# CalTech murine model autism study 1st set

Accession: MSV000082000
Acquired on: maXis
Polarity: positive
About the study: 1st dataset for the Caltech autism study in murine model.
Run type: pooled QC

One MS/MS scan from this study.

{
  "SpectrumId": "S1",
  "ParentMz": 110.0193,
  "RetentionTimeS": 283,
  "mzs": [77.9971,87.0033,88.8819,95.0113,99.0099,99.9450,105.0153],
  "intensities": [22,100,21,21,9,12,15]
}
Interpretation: Probably not a sample metabolite as such: magnesium adduct ion, MgC2H7O2Na+. A better scan would help confirm this.
